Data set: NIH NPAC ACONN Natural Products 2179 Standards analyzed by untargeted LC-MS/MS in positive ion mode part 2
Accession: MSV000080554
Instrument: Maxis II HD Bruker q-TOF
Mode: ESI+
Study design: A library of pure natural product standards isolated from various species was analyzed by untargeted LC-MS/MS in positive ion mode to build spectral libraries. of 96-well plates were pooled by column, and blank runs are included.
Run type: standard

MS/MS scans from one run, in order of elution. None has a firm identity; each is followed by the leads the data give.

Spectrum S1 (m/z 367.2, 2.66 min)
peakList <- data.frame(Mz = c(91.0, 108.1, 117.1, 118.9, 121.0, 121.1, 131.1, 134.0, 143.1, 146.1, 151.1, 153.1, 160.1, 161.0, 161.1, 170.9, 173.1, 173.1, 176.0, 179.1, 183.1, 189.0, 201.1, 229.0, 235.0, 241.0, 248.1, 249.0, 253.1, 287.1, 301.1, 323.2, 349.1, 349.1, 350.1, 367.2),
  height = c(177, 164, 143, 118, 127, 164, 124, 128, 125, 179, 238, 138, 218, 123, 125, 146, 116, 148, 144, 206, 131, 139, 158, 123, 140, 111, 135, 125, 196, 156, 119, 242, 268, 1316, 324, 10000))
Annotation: Tentative composition C20H24NaO5+. Estimated probability 0.54.

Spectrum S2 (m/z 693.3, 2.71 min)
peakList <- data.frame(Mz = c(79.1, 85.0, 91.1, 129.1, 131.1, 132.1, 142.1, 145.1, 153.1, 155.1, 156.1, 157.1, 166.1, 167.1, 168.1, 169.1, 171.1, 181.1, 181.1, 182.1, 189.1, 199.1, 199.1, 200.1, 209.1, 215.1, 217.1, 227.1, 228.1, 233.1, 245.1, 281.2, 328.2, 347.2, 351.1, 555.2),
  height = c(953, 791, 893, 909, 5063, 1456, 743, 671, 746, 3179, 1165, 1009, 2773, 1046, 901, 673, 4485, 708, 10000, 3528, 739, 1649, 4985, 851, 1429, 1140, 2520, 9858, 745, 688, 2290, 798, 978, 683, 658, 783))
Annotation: Ion C38H45O12+, likely [M+H]+ of C38H44O12; structure open. Estimated probability 0.79.

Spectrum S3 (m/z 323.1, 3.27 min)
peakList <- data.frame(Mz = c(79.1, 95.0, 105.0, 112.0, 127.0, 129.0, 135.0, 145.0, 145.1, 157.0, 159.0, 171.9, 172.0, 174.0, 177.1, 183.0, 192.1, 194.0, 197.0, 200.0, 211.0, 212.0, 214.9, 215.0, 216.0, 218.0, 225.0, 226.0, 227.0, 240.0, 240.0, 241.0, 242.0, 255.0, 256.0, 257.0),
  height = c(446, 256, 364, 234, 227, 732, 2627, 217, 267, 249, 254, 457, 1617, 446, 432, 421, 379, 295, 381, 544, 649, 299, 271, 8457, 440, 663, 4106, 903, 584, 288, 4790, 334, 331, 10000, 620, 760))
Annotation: Ion C16H16ClO5+, likely [M+H]+ of C16H15ClO5; structure open. Estimated probability 0.74.
Chance of each structure for C16H15ClO5 [M+H]+: 41% COc1cc(OC)c2c(c1Cl)OC1(C(=O)C=CCC1C)C2=O; 14% COc1cc(OC)c2c(c1Cl)OC1(C=CC(=O)CC1C)C2=O; 45% something else

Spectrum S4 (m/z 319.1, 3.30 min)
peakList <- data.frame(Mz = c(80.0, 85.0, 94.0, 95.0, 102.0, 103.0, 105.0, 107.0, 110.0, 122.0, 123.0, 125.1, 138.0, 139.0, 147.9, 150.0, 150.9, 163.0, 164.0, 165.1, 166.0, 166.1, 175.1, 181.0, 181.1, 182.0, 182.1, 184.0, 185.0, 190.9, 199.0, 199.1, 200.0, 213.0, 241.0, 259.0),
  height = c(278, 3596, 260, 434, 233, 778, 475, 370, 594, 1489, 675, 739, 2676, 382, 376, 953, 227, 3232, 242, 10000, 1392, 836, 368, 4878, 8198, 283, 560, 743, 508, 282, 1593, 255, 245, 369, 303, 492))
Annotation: Ion C17H19O6+, likely [M+H]+ of C17H18O6; structure open. Estimated probability 0.80.
Chance of each structure for C17H18O6 [M+H]+: 15% Dechlorogriseofulvin, COC1=CC(=O)CC(C)C12Oc1cc(OC)cc(OC)c1C2=O; 85% something else

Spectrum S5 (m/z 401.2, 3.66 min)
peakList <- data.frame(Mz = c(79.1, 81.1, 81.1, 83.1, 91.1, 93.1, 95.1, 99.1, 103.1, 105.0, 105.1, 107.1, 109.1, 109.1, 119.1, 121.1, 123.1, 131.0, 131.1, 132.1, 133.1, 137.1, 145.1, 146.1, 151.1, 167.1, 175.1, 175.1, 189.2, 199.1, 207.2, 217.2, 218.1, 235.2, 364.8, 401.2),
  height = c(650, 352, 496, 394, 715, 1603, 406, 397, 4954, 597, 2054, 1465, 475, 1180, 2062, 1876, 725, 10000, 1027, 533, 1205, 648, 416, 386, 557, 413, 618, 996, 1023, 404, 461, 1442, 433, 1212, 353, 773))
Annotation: Tentatively CC(C)C1C(OC(=O)C=Cc2ccccc2)CC2(C)OC2CCC2(C)OC2C1O (C24H32O5, [M+H]+). Estimated probability 0.54.
Chance of each structure for C24H32O5 [M+H]+: 54% CC(C)C1C(OC(=O)C=Cc2ccccc2)CC2(C)OC2CCC2(C)OC2C1O; 8% CC(C)C1C(O)CC2(C)OC2CCC2(C)OC2C1OC(=O)C=Cc1ccccc1; 38% something else
